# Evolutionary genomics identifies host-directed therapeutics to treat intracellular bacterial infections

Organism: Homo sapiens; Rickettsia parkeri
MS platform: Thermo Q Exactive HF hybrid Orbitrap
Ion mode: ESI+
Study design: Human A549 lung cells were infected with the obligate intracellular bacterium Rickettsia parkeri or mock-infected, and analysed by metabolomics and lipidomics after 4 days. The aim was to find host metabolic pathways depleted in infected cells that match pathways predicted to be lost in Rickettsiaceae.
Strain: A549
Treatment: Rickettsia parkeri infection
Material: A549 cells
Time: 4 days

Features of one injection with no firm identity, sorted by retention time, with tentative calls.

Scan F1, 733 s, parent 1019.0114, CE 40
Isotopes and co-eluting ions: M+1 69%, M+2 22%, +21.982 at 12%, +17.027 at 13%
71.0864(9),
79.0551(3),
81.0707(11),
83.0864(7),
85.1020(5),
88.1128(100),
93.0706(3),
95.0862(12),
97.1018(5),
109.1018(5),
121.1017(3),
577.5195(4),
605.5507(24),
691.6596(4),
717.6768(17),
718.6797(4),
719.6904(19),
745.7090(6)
By mass alone: 95.0862 C7H11+, 88.1128 C5H14N+, 83.0864 C6H11+, 81.0707 C6H9+, 71.0864 C5H11+.

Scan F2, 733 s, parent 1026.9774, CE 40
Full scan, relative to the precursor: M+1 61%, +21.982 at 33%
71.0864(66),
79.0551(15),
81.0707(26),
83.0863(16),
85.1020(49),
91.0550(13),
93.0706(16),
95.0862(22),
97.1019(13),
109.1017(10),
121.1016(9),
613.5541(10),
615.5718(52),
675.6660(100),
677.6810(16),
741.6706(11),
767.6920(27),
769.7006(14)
Ion formula probably C67H128NO5+. This scan alone may not settle the call. Estimated probability 0.76.

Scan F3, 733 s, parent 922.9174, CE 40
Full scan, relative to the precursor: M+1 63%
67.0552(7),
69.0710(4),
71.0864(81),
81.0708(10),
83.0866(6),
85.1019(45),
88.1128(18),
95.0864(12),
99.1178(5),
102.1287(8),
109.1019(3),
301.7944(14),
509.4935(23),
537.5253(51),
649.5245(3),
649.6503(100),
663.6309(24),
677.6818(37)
By mass alone: 95.0864 C7H11+, 88.1128 C5H14N+, 85.1019 C6H13+, 81.0708 C6H9+, 71.0864 C5H11+.

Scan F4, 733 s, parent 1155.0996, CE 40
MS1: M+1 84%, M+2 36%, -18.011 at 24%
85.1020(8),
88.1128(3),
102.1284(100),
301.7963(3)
Ion formula probably C75H144NO6+. Estimated probability 0.79.

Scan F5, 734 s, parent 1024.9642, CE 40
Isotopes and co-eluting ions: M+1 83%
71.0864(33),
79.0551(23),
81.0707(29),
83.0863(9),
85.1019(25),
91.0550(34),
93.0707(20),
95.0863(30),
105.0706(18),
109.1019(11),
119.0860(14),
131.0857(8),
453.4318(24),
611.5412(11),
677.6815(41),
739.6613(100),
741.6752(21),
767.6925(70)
Fragment formulas: 91.0550 C7H7+, 71.0864 C5H11+. Ion formula probably C67H126NO5+. Estimated probability 0.78.

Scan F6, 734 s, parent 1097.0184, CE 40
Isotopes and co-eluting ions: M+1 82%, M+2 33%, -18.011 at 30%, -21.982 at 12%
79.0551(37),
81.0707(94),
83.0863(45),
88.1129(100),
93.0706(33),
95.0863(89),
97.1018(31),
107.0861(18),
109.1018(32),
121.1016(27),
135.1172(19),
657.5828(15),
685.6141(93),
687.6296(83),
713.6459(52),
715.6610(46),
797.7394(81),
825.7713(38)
Ion formula probably C69H135NNaO6+. Another ion of the same compound would help confirm this. Estimated probability 0.69.

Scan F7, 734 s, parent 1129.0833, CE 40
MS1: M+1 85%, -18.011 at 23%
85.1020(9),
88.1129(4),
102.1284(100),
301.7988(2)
Ion formula probably C73H142NO6+. Class: Glycerolipids. Estimated probability 0.83.

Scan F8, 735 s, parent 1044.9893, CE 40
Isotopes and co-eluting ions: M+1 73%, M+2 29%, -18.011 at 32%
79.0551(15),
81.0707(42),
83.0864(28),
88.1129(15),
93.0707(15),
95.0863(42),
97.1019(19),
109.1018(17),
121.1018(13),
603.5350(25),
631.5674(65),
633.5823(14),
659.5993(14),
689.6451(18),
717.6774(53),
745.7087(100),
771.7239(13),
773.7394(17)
Assigned ions: 95.0863 C7H11+, 81.0707 C6H9+. Composition C67H130NO6+; not identified further.

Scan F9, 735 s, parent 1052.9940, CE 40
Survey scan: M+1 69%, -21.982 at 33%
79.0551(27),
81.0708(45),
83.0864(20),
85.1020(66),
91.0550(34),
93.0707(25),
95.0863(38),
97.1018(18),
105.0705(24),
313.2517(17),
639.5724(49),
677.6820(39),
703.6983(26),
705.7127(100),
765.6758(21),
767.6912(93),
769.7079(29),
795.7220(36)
Assigned ions: 95.0863 C7H11+, 93.0707 C7H9+, 91.0550 C7H7+, 85.1020 C6H13+, 81.0708 C6H9+, 79.0551 C6H7+. Ion formula probably C69H130NO5+.

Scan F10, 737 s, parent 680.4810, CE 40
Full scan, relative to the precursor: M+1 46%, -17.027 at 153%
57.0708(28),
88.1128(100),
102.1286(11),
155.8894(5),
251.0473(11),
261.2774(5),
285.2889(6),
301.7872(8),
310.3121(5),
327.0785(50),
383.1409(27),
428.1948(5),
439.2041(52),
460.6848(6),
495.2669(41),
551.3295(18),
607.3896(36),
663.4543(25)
Ion formula probably C42H67NO4P+.

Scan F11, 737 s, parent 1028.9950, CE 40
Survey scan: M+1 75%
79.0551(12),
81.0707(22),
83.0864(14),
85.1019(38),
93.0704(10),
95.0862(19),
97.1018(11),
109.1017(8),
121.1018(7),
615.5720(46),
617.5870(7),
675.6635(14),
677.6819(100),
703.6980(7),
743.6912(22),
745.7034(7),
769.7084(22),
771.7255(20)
Composition C67H130NO5+; not identified further.

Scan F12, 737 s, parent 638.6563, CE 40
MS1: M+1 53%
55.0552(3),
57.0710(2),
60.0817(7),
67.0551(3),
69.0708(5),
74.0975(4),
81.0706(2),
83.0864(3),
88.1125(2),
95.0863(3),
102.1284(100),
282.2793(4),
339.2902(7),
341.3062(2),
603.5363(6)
Formula candidates: C40H84N3O2+ (66% of fragment height). By mass alone: 102.1284 C6H16N+.

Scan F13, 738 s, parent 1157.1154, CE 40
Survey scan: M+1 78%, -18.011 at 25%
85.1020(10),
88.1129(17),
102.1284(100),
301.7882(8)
Ion formula probably C75H146NO6+. Estimated probability 0.79.

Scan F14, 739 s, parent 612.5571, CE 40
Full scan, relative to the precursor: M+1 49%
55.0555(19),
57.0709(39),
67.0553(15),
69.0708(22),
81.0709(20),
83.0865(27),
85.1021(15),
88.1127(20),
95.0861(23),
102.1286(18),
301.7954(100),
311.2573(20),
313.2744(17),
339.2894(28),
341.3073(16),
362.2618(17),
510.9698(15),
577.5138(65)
Fragment formulas: 95.0861 C7H11+, 83.0865 C6H11+, 81.0709 C6H9+, 69.0708 C5H9+, 57.0709 C4H9+, 55.0555 C4H7+. Composition C37H74NO5+; not identified further.

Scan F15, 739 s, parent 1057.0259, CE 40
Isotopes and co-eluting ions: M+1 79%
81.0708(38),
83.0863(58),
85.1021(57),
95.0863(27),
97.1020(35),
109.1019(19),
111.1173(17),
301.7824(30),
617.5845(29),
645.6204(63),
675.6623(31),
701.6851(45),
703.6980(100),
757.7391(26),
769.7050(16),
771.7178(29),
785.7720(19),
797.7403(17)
Peaks explained: 645.6204 C43H81O3+, 83.0863 C6H11+. Ion formula probably C69H134NO5+. Estimated probability 0.74.
